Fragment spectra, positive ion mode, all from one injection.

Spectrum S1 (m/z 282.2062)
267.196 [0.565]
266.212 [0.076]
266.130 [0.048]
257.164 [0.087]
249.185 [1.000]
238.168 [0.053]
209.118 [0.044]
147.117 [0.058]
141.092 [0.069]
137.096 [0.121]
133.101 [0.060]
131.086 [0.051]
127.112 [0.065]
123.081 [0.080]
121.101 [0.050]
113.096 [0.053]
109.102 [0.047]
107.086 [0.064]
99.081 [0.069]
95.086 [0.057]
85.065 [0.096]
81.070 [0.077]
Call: Best ion formula, uncertain: C16H28NO3+. It comes off at 982 s.

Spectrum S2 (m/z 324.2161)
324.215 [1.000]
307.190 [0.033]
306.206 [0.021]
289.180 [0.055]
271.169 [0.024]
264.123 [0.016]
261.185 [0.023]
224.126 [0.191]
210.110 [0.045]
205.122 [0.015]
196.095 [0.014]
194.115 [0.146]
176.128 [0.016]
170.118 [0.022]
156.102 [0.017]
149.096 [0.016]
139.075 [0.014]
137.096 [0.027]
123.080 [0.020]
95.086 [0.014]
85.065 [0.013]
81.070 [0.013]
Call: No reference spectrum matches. Formula: undetermined. Precursor loses NH3 to 307.190, H2O to 306.206, H2O + NH3 to 289.180. By mass alone: 170.118 C9H16NO2+, 149.096 C10H13O+, 137.096 C9H13O+, 95.086 C7H11+, 85.065 C5H9O+, 81.070 C6H9+. It comes off at 973 s.

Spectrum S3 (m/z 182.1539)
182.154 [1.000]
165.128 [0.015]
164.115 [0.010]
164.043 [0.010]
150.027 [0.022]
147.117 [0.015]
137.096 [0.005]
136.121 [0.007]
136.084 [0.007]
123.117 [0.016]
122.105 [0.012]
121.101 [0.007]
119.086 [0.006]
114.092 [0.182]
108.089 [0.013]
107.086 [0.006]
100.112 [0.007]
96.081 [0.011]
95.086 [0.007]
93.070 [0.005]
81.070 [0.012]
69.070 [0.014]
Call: C11H20NO+; most likely C11H19NO as [M+H]+. No structure assigned. It comes off at 985 s.
Peaks:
182.154 = C11H20NO+ precursor
165.128 = C11H17O+ (loss of NH3)
147.117 = C11H15+ (loss of H2O + NH3)
123.117 = C9H15+ (loss of C2H5NO)
114.092 = C6H12NO+ (loss of C5H8)
96.081 = C6H10N+ (loss of C5H10O)
81.070 = C6H9+ (loss of C5H11NO)
69.070 = C5H9+ (loss of C6H11NO)
Possible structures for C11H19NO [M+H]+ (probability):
9% 1-cyclopentylazepan-2-one, O=C1CCCCCN1C1CCCC1
5% N-cyclopentylcyclopentanecarboxamide, O=C(NC1CCCC1)C1CCCC1
86% none of these

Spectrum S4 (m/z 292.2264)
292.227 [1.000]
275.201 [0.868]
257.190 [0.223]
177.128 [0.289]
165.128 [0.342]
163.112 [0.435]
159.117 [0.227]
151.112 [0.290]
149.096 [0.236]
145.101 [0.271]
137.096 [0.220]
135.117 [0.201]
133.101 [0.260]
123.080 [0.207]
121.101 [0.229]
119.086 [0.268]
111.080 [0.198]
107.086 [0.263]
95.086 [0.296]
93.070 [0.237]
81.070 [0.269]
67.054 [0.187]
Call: Best ion formula, uncertain: C18H30NO2+. It comes off at 966 s.
Peaks:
292.227 = C18H30NO2+ precursor
275.201 = C18H27O2+ (loss of NH3)
257.190 = C18H25O+ (loss of H2O + NH3)
177.128 = C12H17O+ (loss of C6H13NO)
165.128 = C11H17O+ (loss of C7H13NO)
163.112 = C11H15O+ (loss of C7H15NO)
159.117 = C12H15+ (loss of C6H15NO2)
151.112 = C10H15O+ (loss of C8H15NO)
149.096 = C10H13O+ (loss of C8H17NO)
145.101 = C11H13+ (loss of C7H17NO2)
137.096 = C9H13O+ (loss of C9H17NO)
135.117 = C10H15+ (loss of C8H15NO2)
133.101 = C10H13+ (loss of C8H17NO2)
123.080 = C8H11O+ (loss of C10H19NO)
121.101 = C9H13+ (loss of C9H17NO2)
119.086 = C9H11+ (loss of C9H19NO2)
111.080 = C7H11O+ (loss of C11H19NO)
107.086 = C8H11+ (loss of C10H19NO2)
95.086 = C7H11+ (loss of C11H19NO2)
93.070 = C7H9+ (loss of C11H21NO2)
81.070 = C6H9+
67.054 = C5H7+

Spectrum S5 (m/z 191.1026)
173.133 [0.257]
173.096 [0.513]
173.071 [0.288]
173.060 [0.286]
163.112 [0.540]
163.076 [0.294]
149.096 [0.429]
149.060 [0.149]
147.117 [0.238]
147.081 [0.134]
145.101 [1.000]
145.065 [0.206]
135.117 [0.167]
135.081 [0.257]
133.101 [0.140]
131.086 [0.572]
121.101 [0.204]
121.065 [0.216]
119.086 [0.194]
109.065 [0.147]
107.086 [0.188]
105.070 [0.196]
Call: Best ion formula, uncertain: C7H15N2O4+. This ion alone may not settle the call. It comes off at 837 s.

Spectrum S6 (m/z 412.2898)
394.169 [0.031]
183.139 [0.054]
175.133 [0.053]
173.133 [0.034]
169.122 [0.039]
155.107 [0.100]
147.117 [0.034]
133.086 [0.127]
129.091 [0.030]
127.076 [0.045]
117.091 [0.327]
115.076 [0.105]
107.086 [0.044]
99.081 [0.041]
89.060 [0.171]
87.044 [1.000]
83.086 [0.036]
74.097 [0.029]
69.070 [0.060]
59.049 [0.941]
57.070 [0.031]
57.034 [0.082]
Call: Best ion formula, uncertain: C19H42NO8+. It comes off at 1003 s.
Peaks:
183.139 = C11H19O2+
175.133 = C9H19O3+
155.107 = C9H15O2+
133.086 = C6H13O3+
127.076 = C7H11O2+
117.091 = C6H13O2+
115.076 = C6H11O2+
107.086 = C8H11+
99.081 = C6H11O+
89.060 = C4H9O2+
87.044 = C4H7O2+
69.070 = C5H9+
59.049 = C3H7O+
57.034 = C3H5O+
Possible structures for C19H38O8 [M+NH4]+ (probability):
10% CC(COC(C)COC(C)COC(C)COC(C)COC(C)CO)OC=O (in silico)
6% CC(O)COC(C)COC(C)COC(C)COC(C)COC(C)COC=O (in silico)
84% none of these

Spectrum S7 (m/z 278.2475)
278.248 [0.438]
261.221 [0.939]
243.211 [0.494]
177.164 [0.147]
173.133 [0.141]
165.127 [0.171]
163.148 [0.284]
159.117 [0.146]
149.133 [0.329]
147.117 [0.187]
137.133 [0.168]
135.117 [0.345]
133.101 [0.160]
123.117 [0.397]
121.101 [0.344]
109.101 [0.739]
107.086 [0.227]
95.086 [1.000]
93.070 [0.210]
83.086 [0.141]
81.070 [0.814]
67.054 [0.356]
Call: Probably FA 18:3 amide, C18H31NO, as [M+H]+. It comes off at 1026 s.
Peaks:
278.248 = C18H32NO+ precursor
261.221 = C18H29O+ (loss of NH3)
243.211 = C18H27+ (loss of H2O + NH3)
177.164 = C13H21+ (loss of C5H11NO)
165.127 = C11H17O+ (loss of C7H15N)
163.148 = C12H19+ (loss of C6H13NO)
149.133 = C11H17+ (loss of C7H15NO)
147.117 = C11H15+ (loss of C7H17NO)
137.133 = C10H17+ (loss of C8H15NO)
135.117 = C10H15+ (loss of C8H17NO)
133.101 = C10H13+ (loss of C8H19NO)
123.117 = C9H15+ (loss of C9H17NO)
121.101 = C9H13+ (loss of C9H19NO)
109.101 = C8H13+ (loss of C10H19NO)
107.086 = C8H11+ (loss of C10H21NO)
95.086 = C7H11+ (loss of C11H21NO)
93.070 = C7H9+ (loss of C11H23NO)
83.086 = C6H11+ (loss of C12H21NO)
81.070 = C6H9+ (loss of C12H23NO)
67.054 = C5H7+

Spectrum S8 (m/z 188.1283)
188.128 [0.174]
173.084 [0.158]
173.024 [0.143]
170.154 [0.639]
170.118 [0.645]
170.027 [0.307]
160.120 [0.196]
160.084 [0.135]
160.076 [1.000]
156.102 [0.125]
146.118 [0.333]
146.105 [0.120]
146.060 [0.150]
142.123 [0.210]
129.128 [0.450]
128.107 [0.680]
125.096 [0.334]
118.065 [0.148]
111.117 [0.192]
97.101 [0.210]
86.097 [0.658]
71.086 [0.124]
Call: Composition C9H18NO3+; not identified further. It comes off at 812 s.
Peaks:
188.128 = C9H18NO3+ precursor
170.118 = C9H16NO2+ (loss of H2O)
156.102 = C8H14NO2+ (loss of CH4O)
146.118 = C7H16NO2+ (loss of C2H2O)
142.123 = C8H16NO+ (loss of CH2O2)
129.128 = C8H17O+ (loss of CHNO2)
128.107 = C7H14NO+ (loss of C2H4O2)
125.096 = C8H13O+ (loss of CH5NO2)
118.065 = C8H8N+ (loss of CH10O3)
111.117 = C8H15+ (loss of CH3NO3)
97.101 = C7H13+ (loss of C2H5NO3)
86.097 = C5H12N+ (loss of C4H6O3)
71.086 = C5H11+ (loss of C4H7NO3)

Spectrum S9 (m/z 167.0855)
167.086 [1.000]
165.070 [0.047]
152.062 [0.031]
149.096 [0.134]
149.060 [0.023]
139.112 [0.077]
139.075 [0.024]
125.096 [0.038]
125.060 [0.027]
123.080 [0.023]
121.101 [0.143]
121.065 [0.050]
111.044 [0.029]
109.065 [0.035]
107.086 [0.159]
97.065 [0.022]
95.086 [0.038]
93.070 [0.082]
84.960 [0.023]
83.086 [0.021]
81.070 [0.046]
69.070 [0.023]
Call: Best ion formula, uncertain: C13H11+. It comes off at 944 s.

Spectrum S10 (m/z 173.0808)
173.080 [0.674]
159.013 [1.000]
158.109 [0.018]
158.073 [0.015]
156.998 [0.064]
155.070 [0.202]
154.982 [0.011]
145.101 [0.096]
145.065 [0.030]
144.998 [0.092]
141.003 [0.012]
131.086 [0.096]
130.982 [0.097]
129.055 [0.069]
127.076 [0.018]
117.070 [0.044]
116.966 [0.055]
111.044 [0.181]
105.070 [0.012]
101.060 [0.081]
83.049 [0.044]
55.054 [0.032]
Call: Composition C8H13O4+; not identified further. Possibly formed in the source. It comes off at 900 s.

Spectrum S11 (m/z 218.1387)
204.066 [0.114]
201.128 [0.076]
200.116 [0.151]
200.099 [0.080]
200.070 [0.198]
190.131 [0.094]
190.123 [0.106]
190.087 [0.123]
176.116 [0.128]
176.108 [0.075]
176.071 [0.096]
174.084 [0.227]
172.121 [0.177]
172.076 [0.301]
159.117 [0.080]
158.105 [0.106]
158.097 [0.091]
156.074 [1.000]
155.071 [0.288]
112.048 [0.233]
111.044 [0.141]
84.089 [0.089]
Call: Best ion formula, uncertain: C10H20NO4+. This ion alone may not settle the call. It comes off at 835 s.

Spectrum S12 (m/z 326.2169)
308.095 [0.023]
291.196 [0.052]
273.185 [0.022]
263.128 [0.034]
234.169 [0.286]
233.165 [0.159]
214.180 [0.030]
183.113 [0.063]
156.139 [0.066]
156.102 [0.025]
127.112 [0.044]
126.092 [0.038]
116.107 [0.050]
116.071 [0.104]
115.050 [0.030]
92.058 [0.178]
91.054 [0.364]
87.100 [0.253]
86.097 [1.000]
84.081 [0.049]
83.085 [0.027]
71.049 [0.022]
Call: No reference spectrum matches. Tentative formulas, best first: C14H32NO7+ 0.09. By mass alone: 156.139 C9H18NO+, 116.071 C5H10NO2+, 91.054 C7H7+, 86.097 C5H12N+. Often a marker: 91.054 (benzyl or tropylium), 86.097 (leucine or isoleucine immonium); isomers are possible. It comes off at 852 s.

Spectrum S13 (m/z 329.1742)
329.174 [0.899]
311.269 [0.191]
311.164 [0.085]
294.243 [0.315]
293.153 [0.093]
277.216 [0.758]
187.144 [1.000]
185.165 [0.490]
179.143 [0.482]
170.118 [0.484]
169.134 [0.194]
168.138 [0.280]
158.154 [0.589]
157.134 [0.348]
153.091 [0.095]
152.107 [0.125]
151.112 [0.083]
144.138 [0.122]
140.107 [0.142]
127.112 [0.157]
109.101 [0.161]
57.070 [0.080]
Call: Composition C20H25O4+; not identified further. This scan alone may not settle the call. Some main peaks are unassigned, so the spectrum may be mixed. It comes off at 932 s.

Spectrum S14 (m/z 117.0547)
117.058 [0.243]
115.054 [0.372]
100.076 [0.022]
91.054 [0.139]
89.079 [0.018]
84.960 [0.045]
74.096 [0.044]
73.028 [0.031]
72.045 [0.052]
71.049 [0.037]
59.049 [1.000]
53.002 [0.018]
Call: C5H9O3+; most likely C5H8O3 as [M+H]+. No structure assigned. It comes off at 865 s.
Peaks:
59.049 = C3H7O+ (loss of C2H2O2)

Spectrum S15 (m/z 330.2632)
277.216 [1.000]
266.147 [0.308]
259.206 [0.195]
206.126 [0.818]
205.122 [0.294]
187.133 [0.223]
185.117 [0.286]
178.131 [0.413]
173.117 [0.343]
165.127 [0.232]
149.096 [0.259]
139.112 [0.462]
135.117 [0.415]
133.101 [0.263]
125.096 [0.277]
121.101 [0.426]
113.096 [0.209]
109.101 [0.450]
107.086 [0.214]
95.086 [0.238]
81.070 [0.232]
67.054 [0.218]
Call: C18H36NO4+; most likely C18H32O4 as [M+NH4]+. No structure assigned. It comes off at 1048 s.
Peaks:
277.216 = C18H29O2+ (loss of 2 H2O + NH3)
259.206 = C18H27O+ (loss of H9NO3)
187.133 = C10H19O3+ (loss of C8H17NO)
185.117 = C10H17O3+ (loss of C8H19NO)
173.117 = C9H17O3+ (loss of C9H19NO)
165.127 = C11H17O+ (loss of C7H19NO3)
149.096 = C10H13O+ (loss of C8H23NO3)
139.112 = C9H15O+ (loss of C9H21NO3)
135.117 = C10H15+ (loss of C8H21NO4)
133.101 = C10H13+ (loss of C8H23NO4)
125.096 = C8H13O+
121.101 = C9H13+
113.096 = C7H13O+
109.101 = C8H13+
107.086 = C8H11+
95.086 = C7H11+
81.070 = C6H9+
67.054 = C5H7+

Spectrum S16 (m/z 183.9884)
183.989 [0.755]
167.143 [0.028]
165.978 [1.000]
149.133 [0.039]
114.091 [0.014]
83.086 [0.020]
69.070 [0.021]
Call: Best ion formula, uncertain: C7H6NOS2+. It comes off at 968 s.
Peaks:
183.989 = C7H6NOS2+ precursor
165.978 = C7H4NS2+ (loss of H2O)
Possible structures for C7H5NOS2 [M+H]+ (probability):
42% 2-hydroxysulfanyl-1,3-benzothiazole, OSc1nc2ccccc2s1
58% none of these

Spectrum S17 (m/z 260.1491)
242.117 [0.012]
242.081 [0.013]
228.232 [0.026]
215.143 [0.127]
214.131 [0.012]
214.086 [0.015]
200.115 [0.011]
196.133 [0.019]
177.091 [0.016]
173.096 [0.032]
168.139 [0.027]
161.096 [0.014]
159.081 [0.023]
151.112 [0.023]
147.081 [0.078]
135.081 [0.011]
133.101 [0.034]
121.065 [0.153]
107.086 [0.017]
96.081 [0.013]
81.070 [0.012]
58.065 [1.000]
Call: Best ion formula, uncertain: C12H22NO5+. It comes off at 840 s.
Peaks:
147.081 = C10H11O+ (loss of C2H11NO4)
121.065 = C8H9O+ (loss of C4H13NO4)
58.065 = C3H8N+

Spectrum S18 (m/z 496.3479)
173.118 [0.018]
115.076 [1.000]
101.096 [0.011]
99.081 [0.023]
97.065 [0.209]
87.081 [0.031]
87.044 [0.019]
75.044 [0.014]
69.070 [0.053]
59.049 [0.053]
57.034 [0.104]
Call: Best ion formula, uncertain: C24H50NO9+. It comes off at 1018 s.
Peaks:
115.076 = C6H11O2+
97.065 = C6H9O+
69.070 = C5H9+
59.049 = C3H7O+
57.034 = C3H5O+
Possible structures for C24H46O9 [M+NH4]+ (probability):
34% CC(COCC1CO1)OCC(C)OCC(C)OCC(C)OCC(C)OCC(C)OCC1CO1
66% none of these

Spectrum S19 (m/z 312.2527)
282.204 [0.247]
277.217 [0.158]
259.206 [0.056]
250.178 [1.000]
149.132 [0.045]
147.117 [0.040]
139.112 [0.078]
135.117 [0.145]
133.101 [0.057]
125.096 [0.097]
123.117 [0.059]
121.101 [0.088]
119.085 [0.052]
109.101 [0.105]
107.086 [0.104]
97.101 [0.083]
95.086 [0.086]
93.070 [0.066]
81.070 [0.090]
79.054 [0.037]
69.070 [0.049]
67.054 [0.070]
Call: Best ion formula, uncertain: C18H34NO3+. It comes off at 1013 s.

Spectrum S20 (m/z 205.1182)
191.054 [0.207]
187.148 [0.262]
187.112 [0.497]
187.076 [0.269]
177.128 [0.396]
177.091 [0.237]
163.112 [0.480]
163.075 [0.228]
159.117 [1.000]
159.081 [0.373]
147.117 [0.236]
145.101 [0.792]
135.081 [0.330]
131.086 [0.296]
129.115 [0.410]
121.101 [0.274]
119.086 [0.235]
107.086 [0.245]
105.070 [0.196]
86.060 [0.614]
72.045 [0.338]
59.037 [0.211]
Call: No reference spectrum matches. Formula: undetermined. By mass alone: 121.101 C9H13+, 107.086 C8H11+, 86.060 C4H8NO+, 72.045 C3H6NO+. It comes off at 915 s.

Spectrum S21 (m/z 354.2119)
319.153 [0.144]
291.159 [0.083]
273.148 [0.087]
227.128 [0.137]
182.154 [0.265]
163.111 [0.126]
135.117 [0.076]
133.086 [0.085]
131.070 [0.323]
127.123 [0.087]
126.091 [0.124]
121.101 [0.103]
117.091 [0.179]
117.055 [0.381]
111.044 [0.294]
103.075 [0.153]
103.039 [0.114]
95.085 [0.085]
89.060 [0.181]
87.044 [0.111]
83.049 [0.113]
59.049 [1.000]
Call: Best ion formula, uncertain: C15H32NO8+. This spectrum alone may not be enough to confirm it. It comes off at 910 s.
Peaks:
227.128 = C12H19O4+ (loss of C3H13NO4)
182.154 = C11H20NO+ (loss of C4H12O7)
163.111 = C11H15O+ (loss of C4H17NO7)
135.117 = C10H15+
133.086 = C6H13O3+
131.070 = C6H11O3+
126.091 = C7H12NO+
121.101 = C9H13+
117.091 = C6H13O2+
117.055 = C5H9O3+
111.044 = C6H7O2+
103.075 = C5H11O2+
103.039 = C4H7O3+
95.085 = C7H11+
89.060 = C4H9O2+
87.044 = C4H7O2+
83.049 = C5H7O+
59.049 = C3H7O+

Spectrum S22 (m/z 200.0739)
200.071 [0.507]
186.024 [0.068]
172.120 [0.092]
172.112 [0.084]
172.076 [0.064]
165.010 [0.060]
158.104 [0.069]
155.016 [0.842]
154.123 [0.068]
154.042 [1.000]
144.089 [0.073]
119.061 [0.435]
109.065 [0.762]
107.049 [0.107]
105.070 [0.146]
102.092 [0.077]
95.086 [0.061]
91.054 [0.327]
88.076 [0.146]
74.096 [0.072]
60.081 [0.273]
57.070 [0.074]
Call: C9H14NO2S+; most likely C9H13NO2S as [M+H]+. No structure assigned. Likely class: Benzene and substituted derivatives. It comes off at 900 s.
Peaks:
155.016 = C7H7O2S+ (loss of C2H7N)
109.065 = C7H9O+ (loss of C2H5NOS)
107.049 = C7H7O+ (loss of C2H7NOS)
105.070 = C8H9+ (loss of CH5NO2S)
102.092 = C5H12NO+ (loss of C4H2OS)
95.086 = C7H11+ (loss of C2H3NO2S)
91.054 = C7H7+ (loss of C2H7NO2S)
88.076 = C4H10NO+ (loss of C5H4OS)
60.081 = C3H10N+ (loss of C6H4O2S)
57.070 = C4H9+ (loss of C5H5NO2S)

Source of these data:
MS platform: Q Exactive HF
Method: LC-HRMS Q Exactive HF, positive mode
Extract: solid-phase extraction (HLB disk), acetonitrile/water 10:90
Material: river surface water
Setting: river, Luxembourg monitoring
Dataset: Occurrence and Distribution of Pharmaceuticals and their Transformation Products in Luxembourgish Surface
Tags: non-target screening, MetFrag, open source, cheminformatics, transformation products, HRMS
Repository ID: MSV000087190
